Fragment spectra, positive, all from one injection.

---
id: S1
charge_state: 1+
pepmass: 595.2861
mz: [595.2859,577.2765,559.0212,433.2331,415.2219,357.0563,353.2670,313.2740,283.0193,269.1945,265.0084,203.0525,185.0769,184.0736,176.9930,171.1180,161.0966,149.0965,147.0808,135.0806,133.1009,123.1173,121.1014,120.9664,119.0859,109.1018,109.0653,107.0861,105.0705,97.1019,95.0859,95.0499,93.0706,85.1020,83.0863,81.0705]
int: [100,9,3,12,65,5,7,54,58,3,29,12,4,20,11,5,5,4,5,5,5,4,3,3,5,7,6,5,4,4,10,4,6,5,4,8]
Losses from the precursor: H2O to 577.2765. By mass alone: 171.1180 C13H15+, 149.0965 C10H13O+, 135.0806 C9H11O+, 123.1173 C9H15+, 119.0859 C9H11+, 109.1018 C8H13+, 109.0653 C7H9O+, 107.0861 C8H11+, 105.0705 C8H9+, 97.1019 C7H13+, 95.0859 C7H11+, 95.0499 C6H7O+, 93.0706 C7H9+, 85.1020 C6H13+, 83.0863 C6H11+, 81.0705 C6H9+. No formula scored well. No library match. It comes off at 613 s.

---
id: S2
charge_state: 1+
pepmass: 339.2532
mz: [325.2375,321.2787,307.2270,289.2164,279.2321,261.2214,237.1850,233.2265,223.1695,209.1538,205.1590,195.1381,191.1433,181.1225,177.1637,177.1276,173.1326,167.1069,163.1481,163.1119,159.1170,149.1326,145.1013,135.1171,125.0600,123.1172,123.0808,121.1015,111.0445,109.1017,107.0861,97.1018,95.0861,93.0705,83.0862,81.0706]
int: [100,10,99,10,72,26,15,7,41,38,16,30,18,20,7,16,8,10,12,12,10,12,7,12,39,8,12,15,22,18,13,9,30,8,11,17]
ion: [null,null,null,"C19H29O2+ loss of CH6O2","C18H31O2+ loss of C2H4O2","C18H29O+ loss of C2H6O3","C15H25O2+","C17H29+","C14H23O2+","C13H21O2+","C14H21O+","C12H19O2+","C13H19O+","C11H17O2+","C13H21+","C12H17O+","C13H17+","C10H15O2+","C12H19+","C11H15O+","C12H15+","C11H17+",null,"C10H15+","C7H9O2+","C9H15+","C8H11O+","C9H13+","C6H7O2+","C8H13+","C8H11+","C7H13+","C7H11+","C7H9+","C6H11+","C6H9+"]
The ion is C20H35O4+. (p = 0.99). It comes off at 648 s.

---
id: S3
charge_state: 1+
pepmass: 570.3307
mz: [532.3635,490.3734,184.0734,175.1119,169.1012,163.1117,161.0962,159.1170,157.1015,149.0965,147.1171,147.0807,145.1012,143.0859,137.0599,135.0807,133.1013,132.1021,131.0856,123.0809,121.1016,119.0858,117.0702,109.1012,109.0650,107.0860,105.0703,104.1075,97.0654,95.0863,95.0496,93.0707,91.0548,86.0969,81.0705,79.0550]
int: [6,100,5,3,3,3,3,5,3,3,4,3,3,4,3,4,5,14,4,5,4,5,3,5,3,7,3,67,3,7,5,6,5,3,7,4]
By mass alone: 159.1170 C12H15+, 132.1021 C6H14NO2+, 123.0809 C8H11O+, 109.1012 C8H13+, 107.0860 C8H11+, 104.1075 C5H14NO+, 95.0863 C7H11+, 91.0548 C7H7+, 81.0705 C6H9+. Commonly read as 104.1075 (choline), though other structures fit. No formula scored well. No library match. It comes off at 627 s.

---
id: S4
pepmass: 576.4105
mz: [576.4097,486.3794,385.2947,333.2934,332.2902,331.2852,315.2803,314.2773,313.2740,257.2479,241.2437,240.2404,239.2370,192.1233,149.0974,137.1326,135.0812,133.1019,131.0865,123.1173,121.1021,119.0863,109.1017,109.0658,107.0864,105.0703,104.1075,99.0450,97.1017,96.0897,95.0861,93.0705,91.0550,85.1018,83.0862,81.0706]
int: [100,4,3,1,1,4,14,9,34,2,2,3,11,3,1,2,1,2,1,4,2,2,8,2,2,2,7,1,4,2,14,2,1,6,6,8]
ion: ["C30H58NO9+ precursor","C27H52NO6+ loss of C3H6O3",null,null,null,"C19H39O4+",null,null,"C19H37O3+","C16H33O2+",null,null,"C16H31O+","C8H18NO4+",null,"C10H17+",null,null,"C10H11+","C9H15+","C9H13+","C9H11+","C8H13+","C7H9O+","C8H11+","C8H9+",null,"C5H7O2+","C7H13+",null,"C7H11+","C7H9+","C7H7+","C6H13+","C6H11+","C6H9+"]
Ion formula probably C30H58NO9+. The call may need more than this one scan. (p = 0.61). It comes off at 634 s.

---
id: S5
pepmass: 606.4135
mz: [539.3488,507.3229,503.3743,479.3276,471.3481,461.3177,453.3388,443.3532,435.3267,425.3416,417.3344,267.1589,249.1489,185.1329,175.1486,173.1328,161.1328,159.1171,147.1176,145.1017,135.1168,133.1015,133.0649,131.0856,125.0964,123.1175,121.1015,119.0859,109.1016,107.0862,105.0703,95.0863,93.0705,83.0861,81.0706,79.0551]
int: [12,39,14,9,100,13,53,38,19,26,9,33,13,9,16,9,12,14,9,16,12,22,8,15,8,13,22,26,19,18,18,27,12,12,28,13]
ion: [null,null,"C31H51O5+",null,"C30H47O4+",null,"C30H45O3+","C29H47O3+","C30H43O2+","C27H46NaO2+","C25H46NaO3+",null,"C15H21O3+","C14H17+","C13H19+","C13H17+","C12H17+","C12H15+","C11H15+",null,"C10H15+",null,"C9H9O+","C10H11+","C8H13O+","C9H15+","C9H13+","C9H11+","C8H13+","C8H11+","C8H9+","C7H11+","C7H9+","C6H11+","C6H9+","C6H7+"]
Ion formula probably C36H57NNaO5+. This ion alone may not settle the call. (p = 0.84). It comes off at 681 s.

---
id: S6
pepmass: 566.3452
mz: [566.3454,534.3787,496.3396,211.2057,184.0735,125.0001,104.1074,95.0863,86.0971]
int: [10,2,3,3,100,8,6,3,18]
ion: ["C27H53NO9P+ precursor",null,null,null,"C5H15NO4P+","C2H6O4P+","C5H14NO+",null,"C5H12N+"]
Tentatively the lipid PC 19:1;O (C27H52NO9P, [M+H]+). (p = 0.87). It comes off at 614 s.

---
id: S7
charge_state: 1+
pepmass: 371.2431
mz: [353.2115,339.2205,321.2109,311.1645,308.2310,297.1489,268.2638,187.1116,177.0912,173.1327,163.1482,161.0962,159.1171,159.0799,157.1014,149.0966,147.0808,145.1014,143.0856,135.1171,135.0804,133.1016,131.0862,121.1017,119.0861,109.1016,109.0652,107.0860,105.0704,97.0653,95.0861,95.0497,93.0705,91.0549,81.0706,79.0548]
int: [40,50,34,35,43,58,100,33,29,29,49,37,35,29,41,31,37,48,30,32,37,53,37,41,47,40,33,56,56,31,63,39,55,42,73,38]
ion: [null,null,null,null,null,null,null,"C13H15O+","C11H13O2+","C13H17+","C12H19+","C11H13O+","C12H15+",null,"C12H13+","C10H13O+","C10H11O+",null,"C11H11+","C10H15+","C9H11O+",null,"C10H11+","C9H13+","C9H11+","C8H13+","C7H9O+","C8H11+","C8H9+","C6H9O+","C7H11+","C6H7O+","C7H9+","C7H7+","C6H9+","C6H7+"]
The ion is C20H35O6+. This ion alone may not settle the call. (p = 0.92). It comes off at 595 s.

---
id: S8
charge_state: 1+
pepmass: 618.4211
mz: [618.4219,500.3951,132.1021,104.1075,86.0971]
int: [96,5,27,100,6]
By mass alone: 132.1021 C6H14NO2+, 104.1075 C5H14NO+, 86.0971 C5H12N+. Commonly read as 104.1075 (choline), though other structures fit. Candidate ion formulas, none certain: C32H60NO10+ 0.80. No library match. It comes off at 643 s.

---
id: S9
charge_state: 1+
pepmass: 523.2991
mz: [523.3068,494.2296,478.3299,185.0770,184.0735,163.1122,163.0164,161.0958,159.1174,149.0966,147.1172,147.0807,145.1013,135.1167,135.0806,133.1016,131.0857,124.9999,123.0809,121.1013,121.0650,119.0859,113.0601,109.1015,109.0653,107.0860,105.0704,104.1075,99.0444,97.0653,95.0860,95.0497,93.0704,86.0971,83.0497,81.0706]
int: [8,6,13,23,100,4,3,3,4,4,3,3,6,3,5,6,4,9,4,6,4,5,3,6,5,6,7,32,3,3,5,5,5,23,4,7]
By mass alone: 121.1013 C9H13+, 119.0859 C9H11+, 109.1015 C8H13+, 109.0653 C7H9O+, 107.0860 C8H11+, 105.0704 C8H9+, 104.1075 C5H14NO+, 95.0860 C7H11+, 86.0971 C5H12N+, 81.0706 C6H9+. Commonly read as 104.1075 (choline), though other structures fit. Candidate ion formulas, none certain: C25H44N2NaO8+ 0.21. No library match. It comes off at 615 s.

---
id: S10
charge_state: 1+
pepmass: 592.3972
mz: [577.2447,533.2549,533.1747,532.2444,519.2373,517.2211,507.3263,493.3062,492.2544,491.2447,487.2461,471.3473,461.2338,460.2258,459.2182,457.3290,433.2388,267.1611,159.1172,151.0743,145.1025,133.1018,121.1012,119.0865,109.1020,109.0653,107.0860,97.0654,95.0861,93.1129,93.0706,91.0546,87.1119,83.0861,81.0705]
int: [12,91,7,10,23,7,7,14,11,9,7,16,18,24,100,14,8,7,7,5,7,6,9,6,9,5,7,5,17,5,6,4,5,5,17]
By mass alone: 159.1172 C12H15+, 109.1020 C8H13+, 107.0860 C8H11+, 95.0861 C7H11+, 93.0706 C7H9+, 81.0705 C6H9+. No formula scored well. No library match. It comes off at 672 s.

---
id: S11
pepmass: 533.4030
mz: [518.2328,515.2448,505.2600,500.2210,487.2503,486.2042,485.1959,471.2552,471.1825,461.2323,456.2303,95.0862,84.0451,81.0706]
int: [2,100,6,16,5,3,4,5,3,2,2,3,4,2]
The ion is C32H54NO5+. The selected precursor is its M+1 isotope peak. It comes off at 679 s.

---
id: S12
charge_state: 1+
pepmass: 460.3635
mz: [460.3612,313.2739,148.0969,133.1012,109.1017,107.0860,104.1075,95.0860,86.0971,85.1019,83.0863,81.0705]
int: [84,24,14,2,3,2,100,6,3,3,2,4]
Candidate ion formulas, none certain: C25H50NO6+ 0.51. Under C25H50NO6+: fragments: 95.0860 C7H11+, 81.0705 C6H9+. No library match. It comes off at 630 s.

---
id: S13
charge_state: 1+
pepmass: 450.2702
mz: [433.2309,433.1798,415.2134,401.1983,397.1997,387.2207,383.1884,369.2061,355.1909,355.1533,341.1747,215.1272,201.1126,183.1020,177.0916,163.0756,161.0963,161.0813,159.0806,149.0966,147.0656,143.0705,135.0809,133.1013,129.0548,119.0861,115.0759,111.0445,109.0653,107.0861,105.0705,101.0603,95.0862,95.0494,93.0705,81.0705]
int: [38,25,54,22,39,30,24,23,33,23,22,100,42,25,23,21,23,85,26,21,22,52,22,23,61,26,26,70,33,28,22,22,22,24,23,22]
ion: [null,null,null,null,null,null,null,null,null,null,null,null,"C10H17O4+","C10H15O3+","C11H13O2+","C10H11O2+","C11H13O+","C7H13O4+","C11H11O+","C10H13O+","C6H11O4+","C7H11O3+","C9H11O+",null,"C6H9O3+","C9H11+","C6H11O2+","C6H7O2+","C7H9O+","C8H11+","C8H9+","C5H9O2+","C7H11+","C6H7O+","C7H9+","C6H9+"]
Ion C21H40NO9+, likely [M+NH4]+ of C21H36O9; structure open. (p = 0.94). It comes off at 526 s.

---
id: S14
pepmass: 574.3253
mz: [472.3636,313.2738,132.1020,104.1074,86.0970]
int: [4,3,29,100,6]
The ion is C25H52NO11S+. Class: Glycerolipids. A better scan would help confirm this. (p = 0.95). It comes off at 628 s.

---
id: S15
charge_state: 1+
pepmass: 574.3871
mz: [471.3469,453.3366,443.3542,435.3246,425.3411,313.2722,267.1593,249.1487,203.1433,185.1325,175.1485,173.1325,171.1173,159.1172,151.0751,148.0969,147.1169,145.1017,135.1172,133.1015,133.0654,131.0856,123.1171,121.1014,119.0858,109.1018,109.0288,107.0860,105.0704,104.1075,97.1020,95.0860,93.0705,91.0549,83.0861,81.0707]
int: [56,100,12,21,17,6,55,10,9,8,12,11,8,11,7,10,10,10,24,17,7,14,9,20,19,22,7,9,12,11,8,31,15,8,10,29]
By mass alone: 171.1173 C13H15+, 159.1172 C12H15+, 148.0969 C6H14NO3+, 147.1169 C11H15+, 135.1172 C10H15+, 131.0856 C10H11+, 123.1171 C9H15+, 121.1014 C9H13+, 119.0858 C9H11+, 109.1018 C8H13+, 109.0288 C6H5O2+, 107.0860 C8H11+, 105.0704 C8H9+, 104.1075 C5H14NO+, 97.1020 C7H13+, 95.0860 C7H11+, 93.0705 C7H9+, 91.0549 C7H7+, 83.0861 C6H11+. No formula scored well. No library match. It comes off at 684 s.

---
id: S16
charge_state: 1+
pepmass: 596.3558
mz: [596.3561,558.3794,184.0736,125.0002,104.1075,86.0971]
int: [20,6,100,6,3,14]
ion: ["C28H55NO10P+ precursor",null,"C5H15NO4P+","C2H6O4P+",null,"C5H12N+"]
Likely the lipid PC 20:1;O2 (C28H54NO10P, [M+H]+). (p = 0.75). It comes off at 635 s.

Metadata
Source given for the study: environmental samples
Instrument: Q Exactive
Preparation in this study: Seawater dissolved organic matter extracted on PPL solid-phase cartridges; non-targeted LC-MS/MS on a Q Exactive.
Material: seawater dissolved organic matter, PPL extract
Extract: PPL solid-phase extraction
Setting: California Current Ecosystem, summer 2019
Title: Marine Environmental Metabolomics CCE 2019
